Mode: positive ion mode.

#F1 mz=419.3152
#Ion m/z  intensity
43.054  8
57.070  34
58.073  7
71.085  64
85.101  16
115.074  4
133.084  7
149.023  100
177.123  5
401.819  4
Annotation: Ranked ion formulas (unconfirmed): C26H43O4+ 0.88. If right, neutral C26H42O4, [M+H]+. Assuming C26H43O4+: main product ions: 149.023 C8H5O3+, 115.074 C6H11O2+, 85.101 C6H13+, 71.085 C5H11+, 57.070 C4H9+, 43.054 C3H7+.

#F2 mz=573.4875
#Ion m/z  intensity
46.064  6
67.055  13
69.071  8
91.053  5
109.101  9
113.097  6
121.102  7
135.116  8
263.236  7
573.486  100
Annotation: Tentative composition C37H65O4+.

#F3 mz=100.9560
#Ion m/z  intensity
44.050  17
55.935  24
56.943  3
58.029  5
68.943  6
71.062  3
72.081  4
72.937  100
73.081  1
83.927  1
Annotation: Likely inorganic or metal-containing ion.

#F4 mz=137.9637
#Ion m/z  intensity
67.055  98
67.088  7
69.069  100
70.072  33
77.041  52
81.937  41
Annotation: Likely inorganic or metal-containing ion. This scan alone may not settle the call.

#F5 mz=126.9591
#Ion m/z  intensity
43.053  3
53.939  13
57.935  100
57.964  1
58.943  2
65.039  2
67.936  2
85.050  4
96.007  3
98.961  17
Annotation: Likely inorganic or metal-containing ion.

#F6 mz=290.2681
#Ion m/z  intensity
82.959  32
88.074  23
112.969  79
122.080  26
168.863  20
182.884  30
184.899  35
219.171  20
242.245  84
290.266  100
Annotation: Unassigned.

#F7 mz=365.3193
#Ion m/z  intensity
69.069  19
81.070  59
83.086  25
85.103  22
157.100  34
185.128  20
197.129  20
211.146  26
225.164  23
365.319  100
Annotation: Tentative composition C27H41+.
Fragment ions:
- 365.319 = C27H41+ precursor
- 225.164 = C17H21+ loss of C10H20
- 157.100 = C12H13+
- 83.086 = C6H11+
- 81.070 = C6H9+
- 69.069 = C5H9+
Possible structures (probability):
- alfacalcidol, C=C1C(=CC=C2CCCC3(C)C2CCC3C(C)CCCC(C)C)CC(O)CC1O as [M+H-2H2O]+, p=33%
- CC(C)CCCC(C)C1CCC2C3=CC=C4C=CC=CC4(C)C3CCC21C as [M+H]+, p=4%
- none of these, p=63%

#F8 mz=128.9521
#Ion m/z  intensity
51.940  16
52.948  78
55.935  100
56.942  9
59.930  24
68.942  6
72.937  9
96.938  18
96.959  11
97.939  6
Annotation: Likely inorganic or metal-containing ion.

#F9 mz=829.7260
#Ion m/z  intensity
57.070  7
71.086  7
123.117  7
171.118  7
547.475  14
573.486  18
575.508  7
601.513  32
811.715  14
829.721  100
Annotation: Mass differences fit H2O to 811.715. Low-mass fragments fit 123.117 C9H15+, 57.070 C4H9+.

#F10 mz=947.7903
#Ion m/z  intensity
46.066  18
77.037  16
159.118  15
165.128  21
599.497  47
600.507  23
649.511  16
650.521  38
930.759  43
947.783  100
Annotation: No annotation.

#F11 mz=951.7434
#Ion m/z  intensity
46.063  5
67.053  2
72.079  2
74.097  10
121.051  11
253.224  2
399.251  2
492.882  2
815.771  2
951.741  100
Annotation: Low-mass fragments fit 121.051 C5H5N4+.

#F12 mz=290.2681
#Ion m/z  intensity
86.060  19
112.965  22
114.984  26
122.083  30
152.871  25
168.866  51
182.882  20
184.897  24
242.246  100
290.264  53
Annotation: Low-mass fragments fit 86.060 C4H8NO+.

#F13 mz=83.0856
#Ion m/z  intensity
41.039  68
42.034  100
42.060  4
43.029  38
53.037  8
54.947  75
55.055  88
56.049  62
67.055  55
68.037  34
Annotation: Composition C6H11+; not identified further.

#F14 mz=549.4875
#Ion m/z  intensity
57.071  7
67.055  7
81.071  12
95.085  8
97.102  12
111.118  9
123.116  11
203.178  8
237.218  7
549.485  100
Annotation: Tentative composition C35H65O4+.

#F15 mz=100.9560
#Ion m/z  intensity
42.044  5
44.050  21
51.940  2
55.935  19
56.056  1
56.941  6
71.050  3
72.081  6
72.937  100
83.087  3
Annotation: Likely inorganic or metal-containing ion.

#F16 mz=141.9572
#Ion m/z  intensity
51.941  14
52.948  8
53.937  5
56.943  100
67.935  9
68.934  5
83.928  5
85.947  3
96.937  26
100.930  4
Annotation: Likely inorganic or metal-containing ion.

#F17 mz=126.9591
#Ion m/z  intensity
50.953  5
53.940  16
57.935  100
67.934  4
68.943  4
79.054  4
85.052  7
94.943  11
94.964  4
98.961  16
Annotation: Likely inorganic or metal-containing ion.

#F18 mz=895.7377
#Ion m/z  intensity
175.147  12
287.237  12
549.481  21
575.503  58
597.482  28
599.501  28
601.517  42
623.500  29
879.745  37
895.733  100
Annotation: Tentative composition C57H99O7+.
Fragment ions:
- 895.733 = C57H99O7+ precursor
- 623.500 = C41H67O4+
- 601.517 = C39H69O4+
- 599.501 = C39H67O4+
- 575.503 = C37H67O4+
- 287.237 = C20H31O+
- 175.147 = C13H19+

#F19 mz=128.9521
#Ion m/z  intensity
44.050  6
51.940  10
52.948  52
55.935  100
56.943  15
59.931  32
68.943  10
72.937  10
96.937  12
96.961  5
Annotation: Likely inorganic or metal-containing ion.

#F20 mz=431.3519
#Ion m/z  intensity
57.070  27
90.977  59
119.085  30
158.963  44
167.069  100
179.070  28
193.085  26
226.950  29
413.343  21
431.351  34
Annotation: Tentative composition C28H47O3+.

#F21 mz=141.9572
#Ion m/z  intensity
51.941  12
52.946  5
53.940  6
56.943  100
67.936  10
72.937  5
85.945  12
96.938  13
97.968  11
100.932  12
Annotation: Likely inorganic or metal-containing ion.

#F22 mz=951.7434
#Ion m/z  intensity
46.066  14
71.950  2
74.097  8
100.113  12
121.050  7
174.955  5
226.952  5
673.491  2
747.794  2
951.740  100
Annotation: Low-mass fragments fit 121.050 C5H5N4+, 74.097 C4H12N+.

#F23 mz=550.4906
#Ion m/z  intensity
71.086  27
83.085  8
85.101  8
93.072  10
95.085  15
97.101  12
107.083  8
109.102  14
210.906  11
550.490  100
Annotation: Tentative composition C35H65O4+.

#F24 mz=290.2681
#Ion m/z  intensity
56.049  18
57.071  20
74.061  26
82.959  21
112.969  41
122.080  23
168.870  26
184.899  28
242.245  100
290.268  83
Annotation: Low-mass fragments fit 122.080 C4H12NO3+, 56.049 C3H6N+.

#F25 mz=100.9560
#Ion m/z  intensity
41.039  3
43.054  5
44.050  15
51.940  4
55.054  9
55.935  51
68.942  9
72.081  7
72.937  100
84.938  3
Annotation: Likely inorganic or metal-containing ion.

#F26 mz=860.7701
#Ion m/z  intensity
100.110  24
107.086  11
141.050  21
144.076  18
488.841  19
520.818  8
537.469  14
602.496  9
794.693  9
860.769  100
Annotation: Tentative composition C54H102NO6+.

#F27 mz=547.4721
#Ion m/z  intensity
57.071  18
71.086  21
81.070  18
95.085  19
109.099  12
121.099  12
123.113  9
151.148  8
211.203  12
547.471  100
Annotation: Tentative composition C35H63O4+.

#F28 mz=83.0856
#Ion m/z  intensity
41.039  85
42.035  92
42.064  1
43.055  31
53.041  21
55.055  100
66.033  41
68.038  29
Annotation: Tentative composition C6H11+. This spectrum alone may not be enough to confirm it.
Fragment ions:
- 55.055 = C4H7+ loss of C2H4
- 43.055 = C3H7+ loss of C3H4
- 41.039 = C3H5+ loss of C3H6

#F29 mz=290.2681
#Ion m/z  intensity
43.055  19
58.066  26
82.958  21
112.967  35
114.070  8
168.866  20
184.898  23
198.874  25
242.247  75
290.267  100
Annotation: Tentative composition C16H36NO3+.

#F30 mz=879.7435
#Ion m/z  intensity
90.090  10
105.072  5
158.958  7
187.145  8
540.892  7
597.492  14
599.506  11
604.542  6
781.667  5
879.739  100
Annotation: Tentative composition C57H99O6+.

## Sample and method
Species: Homo sapiens
Mass spectrometer: 6545 Q-TOF LC/MS
Data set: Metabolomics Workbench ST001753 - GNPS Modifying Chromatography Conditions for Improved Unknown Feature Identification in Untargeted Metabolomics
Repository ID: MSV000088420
